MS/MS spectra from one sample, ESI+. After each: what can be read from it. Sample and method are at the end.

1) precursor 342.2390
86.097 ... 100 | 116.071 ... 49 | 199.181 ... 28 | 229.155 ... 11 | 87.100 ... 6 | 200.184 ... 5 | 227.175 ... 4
[M+H]+ of C17H31N3O4; a weak lead is Ile-Ile-Pro, CCC(C)C(N)C(=O)NC(C(=O)N1CCCC1C(=O)O)C(C)CC or something close to it. Likely class: Carboxylic acids and derivatives. Retention time: 1.9 min.
Structure candidates for C17H31N3O4 [M+H]+, most likely first: Ile-Ile-Pro, CCC(C)C(N)C(=O)NC(C(=O)N1CCCC1C(=O)O)C(C)CC, p=0.12; Ile-Leu-Pro, CCC(C)C(N)C(=O)NC(CC(C)C)C(=O)N1CCCC1C(=O)O, p=0.08; Leu-Ile-Pro, CCC(C)C(NC(=O)C(N)CC(C)C)C(=O)N1CCCC1C(=O)O, p=0.05; Leu-Leu-Pro, CC(C)CC(N)C(=O)NC(CC(C)C)C(=O)N1CCCC1C(=O)O, p=0.05; none of these, p=0.70
Assigned peaks: 86.097: C5H12N+; 116.071: C5H10NO2+; 199.181: C11H23N2O+; 227.175: C12H23N2O2+; 229.155: C11H21N2O3+

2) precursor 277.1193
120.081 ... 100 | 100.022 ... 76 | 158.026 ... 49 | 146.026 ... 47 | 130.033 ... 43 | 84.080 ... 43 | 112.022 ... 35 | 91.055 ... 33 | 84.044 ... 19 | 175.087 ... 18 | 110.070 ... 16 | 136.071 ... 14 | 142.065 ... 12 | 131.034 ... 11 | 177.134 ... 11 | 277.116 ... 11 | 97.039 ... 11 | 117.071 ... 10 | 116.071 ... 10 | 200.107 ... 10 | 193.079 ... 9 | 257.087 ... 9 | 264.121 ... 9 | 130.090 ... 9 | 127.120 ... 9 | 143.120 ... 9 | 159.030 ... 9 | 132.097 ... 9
Fragments with one fitting formula: 142.065 C10H8N+, 120.081 C8H10N+, 116.071 C5H10NO2+, 97.039 C4H5N2O+, 84.080 C5H10N+, 84.044 C4H6NO+. Commonly read as 120.081 (phenylalanine immonium), 84.080 (lysine or pipecolate immonium), 84.044 (glutamate or glutamine fragment), though other structures fit. Retention time: 1.6 min.

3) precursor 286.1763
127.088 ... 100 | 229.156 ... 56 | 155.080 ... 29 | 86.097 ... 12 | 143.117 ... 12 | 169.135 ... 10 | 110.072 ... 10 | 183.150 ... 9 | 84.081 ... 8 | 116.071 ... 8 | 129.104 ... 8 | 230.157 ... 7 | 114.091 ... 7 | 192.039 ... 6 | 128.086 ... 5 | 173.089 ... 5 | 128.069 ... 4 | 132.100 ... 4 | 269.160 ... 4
Composition C13H24N3O4+; not identified further. A better scan would help confirm this. Retention time: 1.5 min.

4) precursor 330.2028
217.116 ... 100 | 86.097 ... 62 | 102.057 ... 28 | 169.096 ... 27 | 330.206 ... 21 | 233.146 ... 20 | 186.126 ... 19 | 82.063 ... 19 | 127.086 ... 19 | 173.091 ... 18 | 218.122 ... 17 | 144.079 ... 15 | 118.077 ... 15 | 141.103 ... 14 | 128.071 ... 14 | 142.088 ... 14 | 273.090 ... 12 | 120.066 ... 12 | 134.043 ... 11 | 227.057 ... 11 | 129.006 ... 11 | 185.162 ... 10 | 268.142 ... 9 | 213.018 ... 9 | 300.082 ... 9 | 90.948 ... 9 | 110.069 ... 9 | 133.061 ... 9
Composition C15H28N3O5+; not identified further. A better scan would help confirm this. Retention time: 1.6 min.

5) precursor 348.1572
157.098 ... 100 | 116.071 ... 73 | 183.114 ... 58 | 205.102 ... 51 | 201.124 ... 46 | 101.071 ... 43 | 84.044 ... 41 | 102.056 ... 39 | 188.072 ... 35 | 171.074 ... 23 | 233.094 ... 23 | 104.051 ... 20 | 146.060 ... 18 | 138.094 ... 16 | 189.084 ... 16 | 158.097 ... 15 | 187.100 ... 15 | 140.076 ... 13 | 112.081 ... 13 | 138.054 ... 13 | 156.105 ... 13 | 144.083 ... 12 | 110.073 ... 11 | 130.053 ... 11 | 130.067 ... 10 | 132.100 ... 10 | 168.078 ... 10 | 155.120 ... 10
Fragments with one fitting formula: 158.097 C11H12N+, 116.071 C5H10NO2+, 102.056 C4H8NO2+, 101.071 C4H9N2O+, 84.044 C4H6NO+. Commonly read as 84.044 (glutamate or glutamine fragment), though other structures fit. Retention time: 1.5 min.

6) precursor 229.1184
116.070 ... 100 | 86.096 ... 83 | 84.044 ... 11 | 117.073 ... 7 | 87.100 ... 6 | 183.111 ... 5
Ion C10H17N2O4+, likely [M+H]+ of C10H16N2O4; structure open. Likely class: Carboxylic acids and derivatives. Retention time: 1.5 min.
Assigned peaks: 84.044: C4H6NO+; 86.096: C5H12N+; 116.070: C5H10NO2+

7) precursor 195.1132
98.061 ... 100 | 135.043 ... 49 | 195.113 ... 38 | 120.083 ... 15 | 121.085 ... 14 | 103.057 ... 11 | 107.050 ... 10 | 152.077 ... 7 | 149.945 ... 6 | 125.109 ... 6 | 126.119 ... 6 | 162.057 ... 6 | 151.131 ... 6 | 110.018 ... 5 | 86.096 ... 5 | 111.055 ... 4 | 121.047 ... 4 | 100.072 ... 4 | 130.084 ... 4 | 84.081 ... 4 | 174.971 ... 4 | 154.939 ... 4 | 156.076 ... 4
Tentative composition C10H15N2O2+. Retention time: 1.6 min.
Assigned peaks: 84.081: C5H10N+; 86.096: C5H12N+; 98.061: C5H8NO+ (loss of C5H7NO); 107.050: C7H7O+ (loss of C3H8N2O); 111.055: C5H7N2O+ (loss of C5H8O); 195.113: precursor

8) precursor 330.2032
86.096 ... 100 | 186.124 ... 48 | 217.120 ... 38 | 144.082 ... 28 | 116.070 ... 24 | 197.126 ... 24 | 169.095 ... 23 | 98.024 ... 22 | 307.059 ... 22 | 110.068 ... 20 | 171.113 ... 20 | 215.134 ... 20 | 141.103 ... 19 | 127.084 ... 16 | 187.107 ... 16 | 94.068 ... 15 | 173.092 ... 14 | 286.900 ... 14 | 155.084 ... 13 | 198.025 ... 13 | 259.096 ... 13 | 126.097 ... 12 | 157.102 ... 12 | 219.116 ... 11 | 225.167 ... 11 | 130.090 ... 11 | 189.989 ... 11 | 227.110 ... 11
Composition C15H28N3O5+; not identified further. A better scan would help confirm this. Retention time: 1.5 min.

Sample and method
Organism or sample type: Prevotella bivia
Instrument: maXis
Time: 72 h anaerobic incubation
Extract: methanol
Strain: Prevotella bivia DNF00650
Method: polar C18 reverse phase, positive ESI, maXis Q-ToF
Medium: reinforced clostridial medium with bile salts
Material: bacterial culture
Title: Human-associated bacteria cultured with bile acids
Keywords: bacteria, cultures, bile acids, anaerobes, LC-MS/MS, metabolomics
